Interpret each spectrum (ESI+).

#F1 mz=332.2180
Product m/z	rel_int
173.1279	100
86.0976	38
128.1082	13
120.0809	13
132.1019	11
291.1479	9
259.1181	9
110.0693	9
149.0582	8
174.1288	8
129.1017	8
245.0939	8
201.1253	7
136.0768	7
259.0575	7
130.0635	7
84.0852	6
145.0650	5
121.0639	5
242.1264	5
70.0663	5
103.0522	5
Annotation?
C15H30N3O5+; most likely C15H29N3O5 as [M+H]+. No structure assigned. This scan alone may not settle the call. Retention 3.6 min.
Peaks: 120.0809 = C8H10N+; 129.1017 = C6H13N2O+; 132.1019 = C6H14NO2+; 145.0650 = C10H9O+; 173.1279 = C8H17N2O2+

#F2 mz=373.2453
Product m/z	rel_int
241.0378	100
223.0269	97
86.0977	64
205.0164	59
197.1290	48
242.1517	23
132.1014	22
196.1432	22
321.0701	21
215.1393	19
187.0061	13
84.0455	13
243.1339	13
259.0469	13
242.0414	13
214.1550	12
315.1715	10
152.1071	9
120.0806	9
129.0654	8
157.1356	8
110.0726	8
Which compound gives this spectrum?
Composition C17H33N4O5+; not identified further. This scan alone may not settle the call. Retention 3.5 min.

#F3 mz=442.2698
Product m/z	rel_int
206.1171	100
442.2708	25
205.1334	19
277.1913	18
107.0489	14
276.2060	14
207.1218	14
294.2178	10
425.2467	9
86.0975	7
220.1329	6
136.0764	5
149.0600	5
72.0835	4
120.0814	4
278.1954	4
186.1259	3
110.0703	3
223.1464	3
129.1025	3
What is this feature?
C25H36N3O4+; most likely C25H35N3O4 as [M+H]+. No structure assigned. Likely class: Phenols. Retention 3.5 min.
Ranked candidates for C25H35N3O4 [M+H]+: 9% O=C(CCc1ccc(O)cc1)NCCCCNCCCNC(=O)CCc1ccc(O)cc1 (in silico); 8% NCCCCN(CCCNC(=O)CCc1ccc(O)cc1)C(=O)CCc1ccc(O)cc1 (in silico); 83% other
Peaks: 107.0489 = C7H7O+; 136.0764 = C8H10NO+; 149.0600 = C9H9O2+; 205.1334 = C12H17N2O+; 206.1171 = C12H16NO2+; 220.1329 = C13H18NO2+; 276.2060 = C16H26N3O+; 277.1913 = C16H25N2O2+; 294.2178 = C16H28N3O2+; 442.2708 = C25H36N3O4+ (precursor)

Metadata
Species: Mus musculus
Mass spectrometer: maXis
Preparation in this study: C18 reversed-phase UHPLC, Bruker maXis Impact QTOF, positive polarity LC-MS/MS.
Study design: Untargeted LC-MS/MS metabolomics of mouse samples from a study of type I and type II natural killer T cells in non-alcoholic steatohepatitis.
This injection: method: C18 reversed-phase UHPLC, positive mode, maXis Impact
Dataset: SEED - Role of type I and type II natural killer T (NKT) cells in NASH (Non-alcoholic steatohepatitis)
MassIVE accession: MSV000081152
